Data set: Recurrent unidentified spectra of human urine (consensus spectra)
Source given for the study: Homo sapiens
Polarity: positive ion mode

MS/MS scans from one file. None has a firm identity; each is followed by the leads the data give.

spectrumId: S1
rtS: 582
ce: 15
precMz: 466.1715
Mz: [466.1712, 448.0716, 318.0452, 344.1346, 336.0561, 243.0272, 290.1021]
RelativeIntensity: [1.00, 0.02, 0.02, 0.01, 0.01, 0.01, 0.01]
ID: Best ion formula, uncertain: C22H28NO10+. This scan alone may not settle the call.

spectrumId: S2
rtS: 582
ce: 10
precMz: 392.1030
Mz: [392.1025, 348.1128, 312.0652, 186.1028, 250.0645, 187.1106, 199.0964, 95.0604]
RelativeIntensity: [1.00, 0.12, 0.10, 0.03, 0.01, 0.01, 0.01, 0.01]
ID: Neutral losses: CO2 to 348.1128.

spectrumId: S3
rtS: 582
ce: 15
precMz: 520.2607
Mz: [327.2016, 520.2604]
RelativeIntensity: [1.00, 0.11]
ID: Tentative formulas, best first: C20H42NO14+, score 0.65. The first would be C20H38O14 as [M+NH4]+.

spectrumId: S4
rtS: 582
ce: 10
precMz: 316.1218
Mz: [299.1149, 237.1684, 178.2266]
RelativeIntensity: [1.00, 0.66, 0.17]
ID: Best ion formula, uncertain: C14H22NO5S+. This scan alone may not settle the call. Some main peaks are unassigned, so the spectrum may be mixed.

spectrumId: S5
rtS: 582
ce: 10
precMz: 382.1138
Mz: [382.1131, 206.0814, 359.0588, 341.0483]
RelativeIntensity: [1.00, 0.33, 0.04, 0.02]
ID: Best ion formula, uncertain: C17H20NO9+.
Peak assignments: 206.0814: C11H12NO3+ loss of C6H8O6 | 382.1131: C17H20NO9+ precursor

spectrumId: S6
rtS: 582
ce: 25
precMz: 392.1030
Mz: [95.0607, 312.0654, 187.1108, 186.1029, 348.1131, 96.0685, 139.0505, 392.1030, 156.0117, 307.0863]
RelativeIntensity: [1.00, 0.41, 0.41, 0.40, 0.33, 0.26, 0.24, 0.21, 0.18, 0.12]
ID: Neutral losses: CO2 to 348.1131. Tentative formulas, best first: C16H18N5O5S+, score 0.64. The first would be C16H17N5O5S as [M+H]+. If C16H18N5O5S+: main product ions: 348.1131 C15H18N5O3S+, 312.0654 C12H14N3O5S+, 307.0863 C13H15N4O3S+, 186.1029 C11H12N3+, 156.0117 C6H6NO2S+, 139.0505 C6H7N2O2+, 95.0607 C5H7N2+.

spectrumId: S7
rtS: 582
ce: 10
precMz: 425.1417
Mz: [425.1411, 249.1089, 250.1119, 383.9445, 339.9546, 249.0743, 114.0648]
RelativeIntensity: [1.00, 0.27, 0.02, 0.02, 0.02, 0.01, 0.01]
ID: C18H26NaO10+; most likely C18H26O10 as [M+Na]+. No structure assigned.

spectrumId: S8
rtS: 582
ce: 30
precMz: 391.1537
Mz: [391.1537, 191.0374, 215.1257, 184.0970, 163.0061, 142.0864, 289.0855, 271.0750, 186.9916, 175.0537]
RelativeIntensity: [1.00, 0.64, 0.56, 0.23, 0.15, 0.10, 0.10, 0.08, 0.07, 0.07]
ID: By mass alone: 142.0864 C7H12NO2+.
